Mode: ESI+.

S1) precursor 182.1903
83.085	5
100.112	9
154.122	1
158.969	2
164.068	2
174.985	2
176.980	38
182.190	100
Composition C12H24N+; not identified further. This scan alone may not settle the call. RT 0.7 min.

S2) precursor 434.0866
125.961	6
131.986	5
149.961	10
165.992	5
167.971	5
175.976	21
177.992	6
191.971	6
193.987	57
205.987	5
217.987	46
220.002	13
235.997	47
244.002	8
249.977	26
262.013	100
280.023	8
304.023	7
Reads as iron adduct ion (FeC16H26O10+). RT 4.0 min.

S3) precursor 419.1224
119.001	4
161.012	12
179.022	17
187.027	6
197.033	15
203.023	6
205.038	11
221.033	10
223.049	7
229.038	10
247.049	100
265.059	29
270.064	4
Reads as metal adduct ion. RT 4.0 min.

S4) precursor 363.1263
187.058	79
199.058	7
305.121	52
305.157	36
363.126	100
Likely formula C13H24O10 ([M+Na]+, ion C13H24NaO10+). RT 4.5 min.
Peak formulas, by exact mass: 363.126 C13H24NaO10+ (precursor) | 305.121 C11H22NaO8+ (C2H2O2 lost) | 199.058 C7H12NaO5+ (C6H12O5 lost) | 187.058 C6H12NaO5+ (C7H12O5 lost)

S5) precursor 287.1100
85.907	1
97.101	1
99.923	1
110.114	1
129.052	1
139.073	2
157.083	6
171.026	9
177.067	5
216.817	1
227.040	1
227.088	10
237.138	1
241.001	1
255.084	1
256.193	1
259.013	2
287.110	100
Best ion formula, uncertain: C11H20NaO7+. RT 5.2 min.
Peak formulas, by exact mass: 287.110 C11H20NaO7+ (precursor) | 255.084 C10H16NaO6+ (CH4O lost) | 227.088 C9H16NaO5+ (C2H4O2 lost) | 171.026 C5H8NaO5+ (C6H12O2 lost) | 157.083 C6H14NaO3+ (C5H6O4 lost) | 139.073 C6H12NaO2+ (C5H8O5 lost) | 129.052 C4H10NaO3+ (C7H10O4 lost) | 97.101 C7H13+ (C4H7NaO7 lost)

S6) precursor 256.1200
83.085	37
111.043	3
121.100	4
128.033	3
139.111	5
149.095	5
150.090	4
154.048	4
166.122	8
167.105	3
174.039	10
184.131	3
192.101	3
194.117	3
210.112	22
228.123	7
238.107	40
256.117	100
Small ions: 83.085 C6H11+. RT 5.5 min.

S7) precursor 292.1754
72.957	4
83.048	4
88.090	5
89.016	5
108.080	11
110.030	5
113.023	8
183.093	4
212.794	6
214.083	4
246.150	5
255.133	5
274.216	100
Unassigned. RT 7.0 min.

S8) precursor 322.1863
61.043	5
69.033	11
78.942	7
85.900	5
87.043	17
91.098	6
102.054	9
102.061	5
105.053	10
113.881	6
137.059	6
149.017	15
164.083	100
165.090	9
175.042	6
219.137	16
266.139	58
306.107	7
Small ions: 102.054 C4H8NO2+. Candidate ion formulas, none certain: C14H28NO7+, score 0.31. RT 7.1 min.

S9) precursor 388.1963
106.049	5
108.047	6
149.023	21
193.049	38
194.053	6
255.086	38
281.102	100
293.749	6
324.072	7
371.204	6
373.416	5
Small ions: 106.049 C3H8NO3+. Candidate ion formulas, none certain: C18H30NO8+, score 0.40. RT 7.9 min.

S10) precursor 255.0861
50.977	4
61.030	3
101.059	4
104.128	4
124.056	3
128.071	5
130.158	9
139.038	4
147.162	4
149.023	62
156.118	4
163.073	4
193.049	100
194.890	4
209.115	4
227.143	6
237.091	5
Candidate ion formulas, none certain: C12H15O6+, score 0.82. If right, neutral C12H14O6, [M+H]+. If C12H15O6+: fragments: 193.049 C10H9O4+, 149.023 C8H5O3+. RT 7.9 min.

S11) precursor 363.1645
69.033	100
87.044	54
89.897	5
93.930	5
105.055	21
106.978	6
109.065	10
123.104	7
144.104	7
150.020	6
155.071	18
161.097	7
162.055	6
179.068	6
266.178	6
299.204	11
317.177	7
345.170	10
[M+H]+ of C16H26O9, probably CC(O)CC(=O)OC(C)CC(=O)OC(C)CC(=O)OC(C)CC(=O)O. Class: Carboxylic acids and derivatives. This ion alone may not settle the call. RT 9.6 min.
Peak formulas, by exact mass: 155.071 C8H11O3+ | 109.065 C7H9O+ | 105.055 C4H9O3+ | 87.044 C4H7O2+ | 69.033 C4H5O+

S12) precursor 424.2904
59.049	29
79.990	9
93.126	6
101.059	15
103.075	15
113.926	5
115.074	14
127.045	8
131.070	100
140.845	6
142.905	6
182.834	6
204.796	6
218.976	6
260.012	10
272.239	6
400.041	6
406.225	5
Best ion formula, uncertain: C20H42NO8+. This ion alone may not settle the call. RT 10.5 min.
Peak formulas, by exact mass: 131.070 C6H11O3+ | 115.074 C6H11O2+ | 103.075 C5H11O2+ | 101.059 C5H9O2+ | 59.049 C3H7O+

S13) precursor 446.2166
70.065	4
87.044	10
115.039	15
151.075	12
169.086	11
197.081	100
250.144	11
Candidate ion formulas, none certain: C24H32NO7+, score 0.88. If C24H32NO7+: fragments: 250.144 C14H20NO3+, 197.081 C10H13O4+, 169.086 C9H13O3+, 151.075 C9H11O2+, 115.039 C5H7O3+, 87.044 C4H7O2+. RT 11.3 min.

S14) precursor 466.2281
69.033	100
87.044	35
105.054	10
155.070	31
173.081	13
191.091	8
Tentatively CC(O)CC(=O)OC(C)CC(=O)OC(C)CC(=O)OC(C)CC(=O)OC(C)CC(=O)O (C20H32O11, [M+NH4]+). Class: Carboxylic acids and derivatives. RT 11.5 min.
Chance of each structure for C20H32O11 [M+NH4]+: CC(O)CC(=O)OC(C)CC(=O)OC(C)CC(=O)OC(C)CC(=O)OC(C)CC(=O)O 0.65 | other 0.35
Peak formulas, by exact mass: 191.091 C8H15O5+ | 173.081 C8H13O4+ | 155.070 C8H11O3+ | 105.054 C4H9O3+ | 87.044 C4H7O2+ | 69.033 C4H5O+

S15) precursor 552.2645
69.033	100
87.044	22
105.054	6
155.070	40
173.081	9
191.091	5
[M+NH4]+ of C24H38O13, probably CC(O)CC(=O)OC(C)CC(=O)OC(C)CC(=O)OC(C)CC(=O)OC(C)CC(=O)OC(C)CC(=O)O. Class: Carboxylic acids and derivatives. RT 13.2 min.
Chance of each structure for C24H38O13 [M+NH4]+: CC(O)CC(=O)OC(C)CC(=O)OC(C)CC(=O)OC(C)CC(=O)OC(C)CC(=O)OC(C)CC(=O)O 0.79 | other 0.21
Peak formulas, by exact mass: 191.091 C8H15O5+ | 173.081 C8H13O4+ | 155.070 C8H11O3+ | 105.054 C4H9O3+ | 87.044 C4H7O2+ | 69.033 C4H5O+

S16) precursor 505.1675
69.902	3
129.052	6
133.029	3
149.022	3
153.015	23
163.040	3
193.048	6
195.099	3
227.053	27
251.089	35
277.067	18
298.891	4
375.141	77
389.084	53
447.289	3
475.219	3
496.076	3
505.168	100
Likely formula C23H30O11 ([M+Na]+, ion C23H30NaO11+). RT 13.9 min.
Peak formulas, by exact mass: 505.168 C23H30NaO11+ (precursor) | 389.084 C17H18NaO9+ (C6H12O2 lost) | 375.141 C18H24NaO7+ (C5H6O4 lost) | 277.067 C12H14NaO6+ | 251.089 C11H16NaO5+ | 227.053 C8H12NaO6+ | 153.015 C5H6NaO4+ | 129.052 C4H10NaO3+

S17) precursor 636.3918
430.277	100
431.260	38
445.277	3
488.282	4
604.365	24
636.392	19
Neutral losses: CH4O to 604.365. RT 15.0 min.

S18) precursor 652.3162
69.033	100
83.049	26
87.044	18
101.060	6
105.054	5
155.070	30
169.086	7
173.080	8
Likely formula C29H46O15 ([M+NH4]+, ion C29H50NO15+). Class: Carboxylic acids and derivatives. RT 15.5 min.
Chance of each structure for C29H46O15 [M+NH4]+: COC(=O)CC(C)OC(=O)CC(C)OC(=O)CC(C)OC(=O)CC(C)OC(=O)CC(C)OC(=O)CC(C)OC(=O)CC(C)O (in silico) 0.17 | other 0.83
Peak formulas, by exact mass: 173.080 C8H13O4+ | 169.086 C9H13O3+ | 155.070 C8H11O3+ | 105.054 C4H9O3+ | 101.060 C5H9O2+ | 87.044 C4H7O2+ | 83.049 C5H7O+ | 69.033 C4H5O+

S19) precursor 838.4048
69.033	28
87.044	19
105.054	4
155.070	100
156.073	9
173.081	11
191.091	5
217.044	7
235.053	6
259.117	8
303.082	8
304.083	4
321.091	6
Best ion formula, uncertain: C38H64NO19+. RT 17.0 min.
Chance of each structure for C38H60O19 [M+NH4]+: CCOC(=O)CC(C)OC(=O)CC(C)OC(=O)CC(C)OC(=O)CC(C)OC(=O)CC(C)OC(=O)CC(C)OC(=O)CC(C)OC(=O)CC(C)OC(=O)CC(C)O (in silico) 0.15 | other 0.85
Peak formulas, by exact mass: 321.091 C23H13O2+ | 259.117 C12H19O6+ | 191.091 C8H15O5+ | 173.081 C8H13O4+ | 155.070 C8H11O3+ | 105.054 C4H9O3+ | 87.044 C4H7O2+ | 69.033 C4H5O+

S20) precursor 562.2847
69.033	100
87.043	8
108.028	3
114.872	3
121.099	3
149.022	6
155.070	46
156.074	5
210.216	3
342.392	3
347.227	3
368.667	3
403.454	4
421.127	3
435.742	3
Small ions: 155.070 C8H11O3+, 69.033 C4H5O+. RT 17.1 min.

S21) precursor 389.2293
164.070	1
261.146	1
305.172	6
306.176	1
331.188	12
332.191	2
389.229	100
Best ion formula, uncertain: C21H34NaO5+. RT 17.3 min.
Peak formulas, by exact mass: 389.229 C21H34NaO5+ (precursor) | 331.188 C18H28NaO4+ (C3H6O lost) | 305.172 C16H26NaO4+ (C5H8O lost) | 261.146 C14H22NaO3+ (C7H12O2 lost)

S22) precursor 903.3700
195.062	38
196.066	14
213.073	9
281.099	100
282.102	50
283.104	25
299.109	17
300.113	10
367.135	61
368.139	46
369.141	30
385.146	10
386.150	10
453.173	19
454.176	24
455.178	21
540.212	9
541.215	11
Best ion formula, uncertain: C40H62NaO21+. The selected precursor is its M+2 isotope peak. RT 17.7 min.

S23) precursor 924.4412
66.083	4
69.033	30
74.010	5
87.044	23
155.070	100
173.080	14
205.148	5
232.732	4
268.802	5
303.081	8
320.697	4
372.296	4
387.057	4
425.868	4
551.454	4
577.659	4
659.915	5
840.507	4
Small ions: 155.070 C8H11O3+, 87.044 C4H7O2+, 69.033 C4H5O+. RT 17.7 min.

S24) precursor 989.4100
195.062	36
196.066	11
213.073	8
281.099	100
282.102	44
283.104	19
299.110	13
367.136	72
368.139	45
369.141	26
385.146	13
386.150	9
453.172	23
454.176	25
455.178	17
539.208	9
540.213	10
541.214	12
Best ion formula, uncertain: C44H68NaO23+. The selected precursor is its M+2 isotope peak. RT 18.2 min.

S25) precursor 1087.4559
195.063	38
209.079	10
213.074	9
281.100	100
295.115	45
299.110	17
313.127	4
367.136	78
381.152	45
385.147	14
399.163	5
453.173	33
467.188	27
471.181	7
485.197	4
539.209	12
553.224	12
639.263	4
Best ion formula, uncertain: C49H76NaO25+. RT 18.7 min.
Peak formulas, by exact mass: 485.197 C21H34NaO11+ | 471.181 C20H32NaO11+ | 453.173 C20H30NaO10+ | 385.147 C16H26NaO9+ | 381.152 C17H26NaO8+ | 367.136 C16H24NaO8+ | 313.127 C15H21O7+ | 299.110 C12H20NaO7+ | 295.115 C13H20NaO6+ | 281.100 C12H18NaO6+ | 213.074 C8H14NaO5+ | 209.079 C9H14NaO4+ | 195.063 C8H12NaO4+

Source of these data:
Source given for the study: environmental samples
Instrument: Q Exactive
Preparation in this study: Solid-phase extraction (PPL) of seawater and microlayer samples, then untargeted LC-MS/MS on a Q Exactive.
Extract: solid-phase extraction (PPL)
Setting: seaspray mesocosm
Material: filter
Study: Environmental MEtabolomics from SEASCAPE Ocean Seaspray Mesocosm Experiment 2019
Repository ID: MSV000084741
